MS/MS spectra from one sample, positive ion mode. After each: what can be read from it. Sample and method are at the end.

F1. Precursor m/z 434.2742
79.0538  1152 (C6H7+); 81.0687  2120 (C6H9+); 93.0678  2620; 95.0844  3037 (C7H11+); 107.0856  1091 (C8H11+); 121.1016  5415 (C9H13+); 135.1162  2874 (C10H15+); 177.1644  10000; 195.1736  1488 (C13H23O+); 217.1950  1101 (C16H25+);
237.1824  1713; 297.2082  6343 (C20H27NO+•); 357.2270  3608 (C19H33O6+ (loss of C2H7NO2)); 375.2162  2090
Result: Composition C21H40NO8+; not identified further. Class: Carboxylic acids and derivatives. Confidence 1.00. RT = 4.5 min

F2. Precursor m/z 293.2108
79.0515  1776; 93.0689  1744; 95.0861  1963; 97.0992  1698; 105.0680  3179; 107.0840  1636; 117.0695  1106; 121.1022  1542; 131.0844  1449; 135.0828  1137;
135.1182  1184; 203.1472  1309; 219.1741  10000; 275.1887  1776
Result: Composition C18H29O3+; not identified further. RT = 4.6 min

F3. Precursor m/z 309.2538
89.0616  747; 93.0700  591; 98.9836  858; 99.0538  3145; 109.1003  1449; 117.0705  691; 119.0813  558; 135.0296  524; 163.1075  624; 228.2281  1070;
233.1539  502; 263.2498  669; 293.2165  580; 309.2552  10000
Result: By mass alone: 119.0813 C4H11N2O2+, 109.1003 C8H13+, 93.0700 C7H9+. RT = 4.6 min

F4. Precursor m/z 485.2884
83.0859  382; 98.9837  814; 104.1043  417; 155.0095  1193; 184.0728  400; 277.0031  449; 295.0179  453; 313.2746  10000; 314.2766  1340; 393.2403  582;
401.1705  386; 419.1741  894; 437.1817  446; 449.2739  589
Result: Likely the lipid LPG 16:0 (C22H45O9P, [M+H]+). RT = 4.6 min

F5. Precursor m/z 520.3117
81.0691  1567 (C6H9+); 95.0818  1614; 105.0692  1698 (C8H9+); 107.0845  1782 (C8H11+); 109.1017  1567 (C8H13+); 119.0844  2576 (C9H11+); 121.1012  2827 (C9H13+); 133.0987  2024; 147.1164  3303 (C11H15+); 203.1788  10000 (C15H23+);
263.2011  2407; 323.2237  2136 (C22H29NO+•); 383.2394  1885; 443.2654  2883
Result: Composition C25H46NO10+; not identified further. A better scan would help confirm this. Confidence 0.93. RT = 4.7 min

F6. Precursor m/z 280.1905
79.0530  651 (C6H7+); 81.0709  1007; 95.0849  1653 (C7H11+ (loss of C9H15NO3)); 109.1031  1287; 150.0898  811 (C9H12NO+ (loss of C7H14O2)); 165.0720  475; 167.0840  486 (C13H11+ (loss of C3H15NO3)); 194.0798  460 (C10H12NO3+ (loss of C6H14)); 195.0831  744; 223.0751  1514;
224.0760  486; 224.1275  4644 (C12H18NO3+ (loss of C4H8)); 225.1314  511; 280.1910  10000 (precursor)
Result: Ion C16H26NO3+, likely [M+H]+ of C16H25NO3; structure open. Confidence 0.78. RT = 4.7 min

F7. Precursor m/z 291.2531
85.1002  2280 (C6H13+); 89.0590  10000; 99.1140  334; 100.1170  352; 107.0722  458; 121.0671  440; 133.0867  1804; 134.9960  431; 151.0957  6646 (C6H15O4+ (loss of C10H20)); 153.0964  414;
175.1485  405 (C13H19+ (loss of C3H16O4)); 226.1643  396; 262.9576  361; 275.1995  352
Result: Ion C16H35O4+, likely [M+H]+ of C16H34O4; structure open. A better scan would help confirm this. Confidence 0.91. RT = 4.7 min.
Candidates for C16H34O4 [M+H]+, with the chance of each: 2-[2-(2-decoxyethoxy)ethoxy]ethanol, CCCCCCCCCCOCCOCCOCCO 0.35; 2-[2-[2-(3-methylnonoxy)ethoxy]ethoxy]ethanol, CCCCCCC(C)CCOCCOCCOCCO 0.03; 2-[2-[2-(6-methylnonoxy)ethoxy]ethoxy]ethanol, CCCC(C)CCCCCOCCOCCOCCO 0.03; other 0.59

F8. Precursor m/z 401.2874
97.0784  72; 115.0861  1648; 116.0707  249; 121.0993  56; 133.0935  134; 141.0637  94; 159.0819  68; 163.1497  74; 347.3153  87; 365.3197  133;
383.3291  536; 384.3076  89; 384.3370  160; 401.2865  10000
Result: Composition C20H42NaO6+; not identified further. Another ion of the same compound would help confirm this. RT = 4.8 min

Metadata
Species: Homo sapiens
Instrument: maXis
Study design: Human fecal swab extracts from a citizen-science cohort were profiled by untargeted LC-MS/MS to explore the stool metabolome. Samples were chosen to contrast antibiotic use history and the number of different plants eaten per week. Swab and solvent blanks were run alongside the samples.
Extract: 90% ethanol
Material: feces (swab extract)
Project: AMG 500 09202016
